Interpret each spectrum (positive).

MsmsSpectrum(id=1, selected_ion_mz=229.1431, precursor_charge="1+", m_z=[211.132, 147.066, 129.070, 193.118, 111.073, 141.152, 83.099, 197.008, 101.116, 183.035, 201.063], intensity=[100, 44, 39, 13, 8, 5, 5, 4, 3, 3, 2], label=["C12H19O3+ (loss of H2O)", "C6H11O4+ (loss of C6H10)", "C10H9+", "", "", "", "", "", "", "", ""])
Assignment: Ion formula probably C12H21O4+. A better scan would help confirm this. Confidence 0.87. Retention time: 1165 s.

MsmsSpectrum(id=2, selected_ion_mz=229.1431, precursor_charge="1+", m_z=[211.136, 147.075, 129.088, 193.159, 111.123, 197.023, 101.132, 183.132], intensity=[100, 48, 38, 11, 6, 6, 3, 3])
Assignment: Ion formula probably C12H21O4+. A better scan would help confirm this. Retention time: 1168 s.

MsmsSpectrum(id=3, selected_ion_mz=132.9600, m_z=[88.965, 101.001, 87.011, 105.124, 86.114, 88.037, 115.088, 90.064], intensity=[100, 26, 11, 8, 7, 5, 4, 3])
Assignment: Reads as inorganic or metal-containing ion. A better scan would help confirm this. Confidence 0.78. Retention time: 1165 s.

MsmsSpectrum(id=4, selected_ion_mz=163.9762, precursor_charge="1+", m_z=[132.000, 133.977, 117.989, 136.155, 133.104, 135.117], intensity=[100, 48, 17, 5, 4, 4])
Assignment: Reads as inorganic or metal-containing ion. A better scan would help confirm this. Confidence 0.78. Retention time: 1166 s.

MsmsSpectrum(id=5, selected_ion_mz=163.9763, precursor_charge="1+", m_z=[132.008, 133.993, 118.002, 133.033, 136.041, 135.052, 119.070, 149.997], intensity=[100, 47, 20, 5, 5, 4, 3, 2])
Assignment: Reads as inorganic or metal-containing ion. A better scan would help confirm this. Confidence 0.78. Retention time: 1167 s.

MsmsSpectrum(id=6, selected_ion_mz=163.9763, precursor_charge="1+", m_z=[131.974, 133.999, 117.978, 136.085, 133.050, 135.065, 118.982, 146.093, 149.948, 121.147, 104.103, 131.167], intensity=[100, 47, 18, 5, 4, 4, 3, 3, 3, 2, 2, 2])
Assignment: Reads as inorganic or metal-containing ion. A better scan would help confirm this. Confidence 0.78. Retention time: 1165 s.

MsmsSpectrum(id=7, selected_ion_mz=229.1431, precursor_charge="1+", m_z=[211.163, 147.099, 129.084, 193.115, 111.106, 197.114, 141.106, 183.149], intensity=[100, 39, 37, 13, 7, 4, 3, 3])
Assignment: Ion formula probably C12H21O4+. A better scan would help confirm this. Some main peaks are unassigned, so the spectrum may be mixed. Retention time: 1166 s.

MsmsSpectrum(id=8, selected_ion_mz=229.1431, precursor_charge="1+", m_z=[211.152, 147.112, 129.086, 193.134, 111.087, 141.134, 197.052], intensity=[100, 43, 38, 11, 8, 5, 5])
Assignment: Ion formula probably C12H21O4+. A better scan would help confirm this. Some main peaks are unassigned, so the spectrum may be mixed. Retention time: 1167 s.

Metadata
Organism: Homo sapiens
MS platform: LTQ Orbitrap Velos (Thermo Scientific)
Preparation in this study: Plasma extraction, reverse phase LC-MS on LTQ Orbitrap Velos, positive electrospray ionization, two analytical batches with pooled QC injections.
This injection: material: maternal plasma
Title: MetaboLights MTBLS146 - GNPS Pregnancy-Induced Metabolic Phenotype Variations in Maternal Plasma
Tags: Homo sapiens
Repository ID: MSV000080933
